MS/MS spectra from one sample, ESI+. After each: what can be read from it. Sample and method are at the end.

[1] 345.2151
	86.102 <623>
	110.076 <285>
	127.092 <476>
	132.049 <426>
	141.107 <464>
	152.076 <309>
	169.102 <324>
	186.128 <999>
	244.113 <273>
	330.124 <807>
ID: Ion formula probably C15H29N4O5+. Some main peaks are unassigned, so the spectrum may be mixed. RT = 175 s

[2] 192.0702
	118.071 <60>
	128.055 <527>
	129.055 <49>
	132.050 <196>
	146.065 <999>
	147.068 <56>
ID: Tentatively N-acetyl-dl-methionine, CSCCC(NC(C)=O)C(=O)O (C7H13NO3S, [M+H]+). Likely class: Carboxylic acids and derivatives. RT = 183 s.
Candidates for C7H13NO3S [M+H]+, with the chance of each: N-acetyl-dl-methionine, CSCCC(NC(C)=O)C(=O)O: 0.52 | CC(=O)CNC(CCS)C(=O)O: 0.05 | none of these: 0.43
Peak assignments: 118.071 C5H12NS+ loss of C2H2O3 | 128.055 C6H10NS+ loss of CH2O2 + H2O | 129.055 C6H9O3+ loss of CH5NS | 132.050 C5H10NOS+ loss of C2H4O2 | 146.065 C6H12NOS+ loss of CH2O2

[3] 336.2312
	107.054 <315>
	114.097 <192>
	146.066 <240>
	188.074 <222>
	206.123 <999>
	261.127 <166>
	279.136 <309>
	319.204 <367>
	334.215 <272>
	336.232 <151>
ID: Ion formula probably C18H30N3O3+. Some main peaks are unassigned, so the spectrum may be mixed. RT = 175 s

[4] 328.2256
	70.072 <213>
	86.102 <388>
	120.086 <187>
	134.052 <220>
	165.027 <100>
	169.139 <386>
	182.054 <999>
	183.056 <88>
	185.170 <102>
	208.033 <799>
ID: Ion formula probably C16H30N3O4+. This scan alone may not settle the call. Some main peaks are unassigned, so the spectrum may be mixed. RT = 188 s

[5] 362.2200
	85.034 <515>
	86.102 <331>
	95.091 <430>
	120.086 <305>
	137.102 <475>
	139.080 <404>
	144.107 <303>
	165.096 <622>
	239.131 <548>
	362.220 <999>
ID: Ion formula probably C17H32NO7+. This scan alone may not settle the call. Some main peaks are unassigned, so the spectrum may be mixed. RT = 180 s

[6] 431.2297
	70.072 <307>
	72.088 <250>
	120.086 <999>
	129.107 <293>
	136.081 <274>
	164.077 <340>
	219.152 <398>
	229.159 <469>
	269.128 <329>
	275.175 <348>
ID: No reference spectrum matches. No confident formula. RT = 170 s

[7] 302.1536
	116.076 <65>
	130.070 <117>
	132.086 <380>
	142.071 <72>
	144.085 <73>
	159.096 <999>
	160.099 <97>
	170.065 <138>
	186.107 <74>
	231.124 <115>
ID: Ion formula probably C16H20N3O3+. This scan alone may not settle the call. Some main peaks are unassigned, so the spectrum may be mixed. RT = 189 s

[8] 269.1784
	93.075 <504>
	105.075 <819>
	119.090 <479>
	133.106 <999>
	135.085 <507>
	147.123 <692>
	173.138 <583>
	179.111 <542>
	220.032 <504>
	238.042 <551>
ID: Ion formula probably C15H25O4+. This scan alone may not settle the call. Some main peaks are unassigned, so the spectrum may be mixed. RT = 186 s

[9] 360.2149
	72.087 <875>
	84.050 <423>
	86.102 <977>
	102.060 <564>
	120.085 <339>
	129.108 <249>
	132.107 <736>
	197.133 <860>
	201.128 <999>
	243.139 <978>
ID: C16H30N3O6+; most likely C16H29N3O6 as [M+H]+. No structure assigned. Some main peaks are unassigned, so the spectrum may be mixed. RT = 187 s

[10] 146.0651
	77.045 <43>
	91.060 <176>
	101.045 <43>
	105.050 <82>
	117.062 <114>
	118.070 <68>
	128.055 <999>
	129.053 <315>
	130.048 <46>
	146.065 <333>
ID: Ion formula probably C6H12NOS+. This scan alone may not settle the call. RT = 183 s.
Peak assignments: 118.070 C5H12NS+ loss of CO | 128.055 C6H10NS+ loss of H2O | 146.065 C6H12NOS+ precursor

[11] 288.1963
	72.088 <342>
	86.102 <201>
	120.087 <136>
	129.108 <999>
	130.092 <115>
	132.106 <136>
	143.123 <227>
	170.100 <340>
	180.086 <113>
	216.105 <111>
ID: C13H26N3O4+; most likely C13H25N3O4 as [M+H]+. No structure assigned. Some main peaks are unassigned, so the spectrum may be mixed. RT = 177 s

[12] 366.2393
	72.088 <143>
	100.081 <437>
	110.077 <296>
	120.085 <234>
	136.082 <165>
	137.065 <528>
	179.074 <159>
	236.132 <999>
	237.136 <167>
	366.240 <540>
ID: C19H32N3O4+; most likely C19H31N3O4 as [M+H]+. No structure assigned. Some main peaks are unassigned, so the spectrum may be mixed. RT = 170 s

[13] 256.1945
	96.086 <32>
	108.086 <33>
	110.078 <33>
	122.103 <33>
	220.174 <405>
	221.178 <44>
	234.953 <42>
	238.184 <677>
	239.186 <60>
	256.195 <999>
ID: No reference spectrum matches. No confident formula. Precursor loses H2O to 238.184, 2 H2O to 220.174. RT = 175 s

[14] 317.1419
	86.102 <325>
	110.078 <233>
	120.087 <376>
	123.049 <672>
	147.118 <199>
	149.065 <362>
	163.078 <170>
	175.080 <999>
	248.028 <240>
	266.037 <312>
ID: Ion formula probably C18H21O5+. This scan alone may not settle the call. Some main peaks are unassigned, so the spectrum may be mixed. RT = 188 s

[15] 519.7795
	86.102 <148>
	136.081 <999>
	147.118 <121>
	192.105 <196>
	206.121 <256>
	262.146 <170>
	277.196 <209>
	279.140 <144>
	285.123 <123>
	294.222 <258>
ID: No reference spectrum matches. No confident formula. Small ions: 147.118 C11H15+. RT = 187 s

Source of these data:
Source: Mus musculus
Instrument: impact
Time: day 21 post-infection
Latitude and longitude as deposited: 32.84 N, 117.26 W
Health: healthy
Method: LC-MS C18 positive ESI, maXis Impact
Treatment: uninfected control
Material: feces
Infection phase: post
Extract: 50% methanol
MassIVE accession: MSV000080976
